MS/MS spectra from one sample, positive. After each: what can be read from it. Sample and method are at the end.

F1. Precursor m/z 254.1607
254.160/100 [C11H20N5O2+ (precursor)] 248.886/5 237.165/7 210.168/5 195.113/47 [C10H15N2O2+ (loss of CH5N3)] 168.122/4 167.117/7 [C9H15N2O+ (loss of C2H5N3O)] 153.056/4 144.987/5 105.109/4
Call: [M+H]+ of C11H19N5O2; a weak lead is Verpacamide A, NC(N)=NCCCC1NC(=O)C2CCCN2C1=O or something close to it. Likely class: Carboxylic acids and derivatives. A better scan would help confirm this. Estimated probability 0.62. Retention 1.7 min.
Possible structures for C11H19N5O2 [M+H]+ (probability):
- Verpacamide A, NC(N)=NCCCC1NC(=O)C2CCCN2C1=O 0.62
- other 0.38

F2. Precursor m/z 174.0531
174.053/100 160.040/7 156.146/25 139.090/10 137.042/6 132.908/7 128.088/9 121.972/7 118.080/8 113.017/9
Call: Tentative composition C8H9NNaO2+. This ion alone may not settle the call. Retention 1.8 min.

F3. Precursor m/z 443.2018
443.204/58 [C23H32NaO7+ (precursor)] 425.190/46 [C23H30NaO6+ (loss of H2O)] 408.176/10 407.180/100 360.164/17 359.161/57 308.111/11 216.122/42 150.091/32 123.041/12 [C5H8NaO2+]
Call: Tentative composition C23H32NaO7+. A better scan would help confirm this. Estimated probability 0.81. Retention 2.2 min.

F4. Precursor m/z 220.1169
220.116/100 [C9H18NO5+ (precursor)] 215.147/4 202.107/24 [C9H16NO4+ (loss of H2O)] 185.100/8 184.097/17 [C9H14NO3+ (loss of 2 H2O)] 142.086/5 [C7H12NO2+ (loss of C2H6O3)] 116.035/10 98.024/6 [C4H4NO2+] 95.047/4 90.054/32 [C3H8NO2+]
Call: [M+H]+ of C9H17NO5, probably pantothenic acid, CC(C)(CO)C(O)C(=O)NCCC(=O)O. Likely class: Organooxygen compounds. A better scan would help confirm this. Estimated probability 0.85. Retention 1.8 min.
Possible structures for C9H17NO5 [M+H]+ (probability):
- pantothenic acid, CC(C)(CO)C(O)C(=O)NCCC(=O)O 0.85
- other 0.15

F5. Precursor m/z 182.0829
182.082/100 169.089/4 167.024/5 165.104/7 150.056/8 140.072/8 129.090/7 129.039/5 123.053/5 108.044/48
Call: Precursor loses CH4O to 150.056, C2H2O to 140.072. Retention 2.3 min.

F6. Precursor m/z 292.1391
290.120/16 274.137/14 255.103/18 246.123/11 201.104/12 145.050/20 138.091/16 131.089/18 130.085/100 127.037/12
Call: Precursor loses C6H10O5 to 130.085. Small ions: 138.091 C8H12NO+. Retention 2.3 min.

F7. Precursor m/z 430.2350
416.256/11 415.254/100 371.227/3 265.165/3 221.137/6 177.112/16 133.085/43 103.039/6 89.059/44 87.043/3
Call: Small ions: 103.039 C4H7O3+, 89.059 C4H9O2+. Often a marker: 89.059 (polyethylene glycol unit); isomers are possible. Retention 2.8 min.

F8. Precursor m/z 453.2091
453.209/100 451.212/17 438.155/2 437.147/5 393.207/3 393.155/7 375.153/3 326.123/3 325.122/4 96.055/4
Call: Tentative composition C24H31F2O6+. A better scan would help confirm this. Retention 2.8 min.

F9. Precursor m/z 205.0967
205.093/9 189.072/12 188.070/100 [C11H10NO2+ (loss of NH3)] 170.061/12 146.059/27 145.081/5 144.081/11 143.079/10 132.081/9 [C9H10N+ (loss of C2H3NO2)] 118.065/15 [C8H8N+ (loss of C3H5NO2)]
Call: [M+H]+ of C11H12N2O2, probably Tryptophan, NC(Cc1c[nH]c2ccccc12)C(=O)O. Likely class: Indoles and derivatives. A better scan would help confirm this. Estimated probability 0.87. Retention 2.2 min.
Possible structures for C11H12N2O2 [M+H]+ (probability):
- Tryptophan, NC(Cc1c[nH]c2ccccc12)C(=O)O 0.87
- other 0.13

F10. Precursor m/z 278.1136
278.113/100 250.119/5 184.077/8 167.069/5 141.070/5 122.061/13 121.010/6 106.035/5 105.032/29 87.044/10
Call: Small ions: 141.070 C11H9+, 87.044 C4H7O2+. Retention 2.7 min.

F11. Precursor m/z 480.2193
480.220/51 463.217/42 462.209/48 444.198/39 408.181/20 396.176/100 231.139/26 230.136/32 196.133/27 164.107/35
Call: Precursor loses H2O to 462.209, 2 H2O to 444.198. Small ions: 164.107 C10H14NO+. Retention 2.2 min.

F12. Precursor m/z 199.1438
199.143/100 [C10H19N2O2+ (precursor)] 182.136/3 181.134/17 181.079/2 171.145/3 154.120/4 115.086/77 [C5H11N2O+ (loss of C5H8O)] 97.074/2 87.090/8 85.064/8 [C5H9O+]
Call: Ion C10H19N2O2+, likely [M+H]+ of C10H18N2O2; structure open. A better scan would help confirm this. Estimated probability 0.77. Retention 2.7 min.

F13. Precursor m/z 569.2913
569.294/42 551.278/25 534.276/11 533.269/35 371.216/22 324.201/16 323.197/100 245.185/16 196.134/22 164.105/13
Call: Precursor loses H2O to 551.278, 2 H2O to 533.269, C12H20O10 to 245.185. Retention 2.6 min.

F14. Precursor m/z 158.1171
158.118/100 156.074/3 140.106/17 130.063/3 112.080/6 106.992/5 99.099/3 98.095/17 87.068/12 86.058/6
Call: Composition C8H16NO2+; not identified further. A better scan would help confirm this. Retention 2.1 min.

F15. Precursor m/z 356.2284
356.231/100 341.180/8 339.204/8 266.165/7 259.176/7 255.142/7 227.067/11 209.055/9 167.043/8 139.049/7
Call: Small ions: 139.049 C6H7N2O2+. Retention 2.7 min.

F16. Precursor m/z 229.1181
229.116/100 [C10H17N2O4+ (precursor)] 211.083/20 [C10H13NO4+•] 184.116/8 183.114/59 165.102/7 [C9H13N2O+ (loss of CH2O2 + H2O)] 138.089/7 118.086/59 [C5H12NO2+] 116.070/45 [C5H10NO2+] 86.096/20 [C5H12N+] 84.044/21 [C4H6NO+]
Call: [M+H]+ of C10H16N2O4; a weak lead is Pyroglutamylvaline, CC(C)C(NC(=O)C1CCC(=O)N1)C(=O)O or something close to it. Estimated probability 0.57. Retention 2.2 min.
Possible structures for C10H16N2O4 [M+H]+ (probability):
- Pyroglutamylvaline, CC(C)C(NC(=O)C1CCC(=O)N1)C(=O)O 0.57
- 3-(3,6-dioxo-5-propan-2-ylpiperazin-2-yl)propanoic acid, CC(C)C1NC(=O)C(CCC(=O)O)NC1=O 0.04
- other 0.39

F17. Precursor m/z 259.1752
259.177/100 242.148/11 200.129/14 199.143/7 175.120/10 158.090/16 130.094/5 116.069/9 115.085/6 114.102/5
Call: Precursor loses NH3 to 242.148. Small ions: 114.102 C5H12N3+. Retention 2.1 min.

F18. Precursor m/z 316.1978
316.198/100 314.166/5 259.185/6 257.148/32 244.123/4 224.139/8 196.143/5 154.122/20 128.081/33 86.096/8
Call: Small ions: 86.096 C5H12N+. Often a marker: 86.096 (leucine or isoleucine immonium); isomers are possible. Retention 2.4 min.

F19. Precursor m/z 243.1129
243.113/100 [C14H15N2O2+ (precursor)] 227.127/2 226.106/13 225.102/69 [C14H13N2O+ (loss of H2O)] 198.109/3 197.123/3 155.060/5 [C10H7N2+ (loss of C4H8O2)] 132.097/3 86.095/6 84.043/3
Call: Ion C14H15N2O2+, likely [M+H]+ of C14H14N2O2; structure open. A better scan would help confirm this. Estimated probability 0.87. Retention 2.7 min.

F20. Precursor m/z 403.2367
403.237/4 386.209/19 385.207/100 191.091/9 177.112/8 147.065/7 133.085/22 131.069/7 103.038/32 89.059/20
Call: Likely magnesium adduct ion: MgC14H36N4O6Na+. Estimated probability 0.73. Retention 2.7 min.

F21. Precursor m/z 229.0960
229.098/100 [C13H13N2O2+ (precursor)] 213.102/8 212.086/12 211.086/79 [C13H11N2O+ (loss of H2O)] 181.100/8 174.090/4 [C11H12NO+ (loss of C2HNO)] 128.081/16 120.049/2 114.974/3 86.057/3
Call: Tentative composition C13H13N2O2+. A better scan would help confirm this. Estimated probability 0.88. Retention 2.5 min.
Possible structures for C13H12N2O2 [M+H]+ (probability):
- CC1=NC(C(=O)O)Cc2c1[nH]c1ccccc21 0.45
- other 0.55

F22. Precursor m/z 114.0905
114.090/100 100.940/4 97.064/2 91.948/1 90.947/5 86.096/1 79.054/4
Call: Likely inorganic or metal-containing ion. A better scan would help confirm this. Estimated probability 0.69. Retention 2.2 min.

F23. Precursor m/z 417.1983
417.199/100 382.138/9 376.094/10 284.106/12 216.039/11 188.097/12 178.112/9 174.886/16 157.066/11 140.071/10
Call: Composition C17H29N4O8+; not identified further. A better scan would help confirm this. Retention 1.8 min.

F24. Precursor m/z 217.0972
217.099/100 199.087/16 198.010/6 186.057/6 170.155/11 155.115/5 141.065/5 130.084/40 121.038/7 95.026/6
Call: Precursor loses H2O to 199.087. Retention 2.5 min.

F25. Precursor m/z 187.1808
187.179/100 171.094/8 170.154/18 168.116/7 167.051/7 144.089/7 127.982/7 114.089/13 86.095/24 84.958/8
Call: Ion C10H23N2O+, likely [M+H]+ of C10H22N2O; structure open. Retention 2.3 min.

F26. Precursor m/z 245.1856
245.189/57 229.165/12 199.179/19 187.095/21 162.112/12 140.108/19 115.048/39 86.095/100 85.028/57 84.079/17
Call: Precursor loses CH2O2 to 199.179. Small ions: 162.112 C7H16NO3+, 85.028 C4H5O2+. Retention 2.6 min.

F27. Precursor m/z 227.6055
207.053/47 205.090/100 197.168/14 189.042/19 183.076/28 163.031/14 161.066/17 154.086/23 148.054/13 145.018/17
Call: Unassigned. Retention 2.8 min.

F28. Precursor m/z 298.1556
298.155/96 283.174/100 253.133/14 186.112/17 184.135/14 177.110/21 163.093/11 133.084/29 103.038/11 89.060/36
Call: Precursor loses CH3NO to 253.133. Small ions: 89.060 C4H9O2+. Often a marker: 89.060 (polyethylene glycol unit); isomers are possible. Retention 2.5 min.

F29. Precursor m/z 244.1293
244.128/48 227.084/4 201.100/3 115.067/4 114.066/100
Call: Tentative composition C13H19NNaO2+. This ion alone may not settle the call. Retention 2.1 min.

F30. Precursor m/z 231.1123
231.112/100 [C13H15N2O2+ (precursor)] 229.095/4 214.102/11 213.102/54 [C13H13N2O+ (loss of H2O)] 212.089/5 185.107/4 [C12H13N2+ (loss of CH2O2)] 170.083/7 [C11H10N2+•] 145.079/4 129.084/3 116.051/3
Call: Ion C13H15N2O2+, likely [M+H]+ of C13H14N2O2; structure open. Estimated probability 0.74. Retention 2.5 min.

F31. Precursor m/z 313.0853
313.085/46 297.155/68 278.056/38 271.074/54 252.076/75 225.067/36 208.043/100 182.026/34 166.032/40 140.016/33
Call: Composition C13H17N2O5S+; not identified further. A better scan would help confirm this. Retention 2.5 min.

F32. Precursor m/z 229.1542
229.154/96 [C11H21N2O3+ (precursor)] 213.104/21 212.118/100 211.087/38 185.103/15 184.085/9 157.075/12 118.088/10 116.071/92 [C5H10NO2+] 86.096/68 [C5H12N+]
Call: Ion C11H21N2O3+, likely [M+H]+ of C11H20N2O3; structure open. Estimated probability 0.85. Retention 2.3 min.
Possible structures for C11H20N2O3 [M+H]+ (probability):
- H-Ile-Pro-OH, CCC(C)C(N)C(=O)N1CCCC1C(=O)O 0.14
- Leucylproline, CC(C)CC(N)C(=O)N1CCCC1C(=O)O 0.06
- other 0.80

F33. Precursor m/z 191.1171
191.118/100 [C11H15N2O+ (precursor)] 173.107/53 [C11H13N2+ (loss of H2O)] 155.101/5 145.076/19 [C9H9N2+ (loss of C2H6O)] 133.065/4 [C9H9O+ (loss of C2H6N2)] 130.084/4 118.061/7 117.056/5 [C8H7N+•] 88.041/6 86.096/5 [C5H12N+]
Call: Tentative composition C11H15N2O+. A better scan would help confirm this. Estimated probability 0.69. Retention 2.1 min.

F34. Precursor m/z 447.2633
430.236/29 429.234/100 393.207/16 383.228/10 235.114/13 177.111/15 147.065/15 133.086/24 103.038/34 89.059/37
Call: Small ions: 133.086 C6H13O3+, 89.059 C4H9O2+. Often a marker: 133.086 (polyethylene glycol unit), 89.059 (polyethylene glycol unit); isomers are possible. Retention 2.8 min.

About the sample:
Sample origin: Homo sapiens
Instrument: maXis
Study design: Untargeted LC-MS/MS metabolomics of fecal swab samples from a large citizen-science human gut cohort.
Clinical group: unhealthy (not otherwise specified)
Material: feces
Extract: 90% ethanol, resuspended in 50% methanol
Dataset: AmericanGut3K dataset
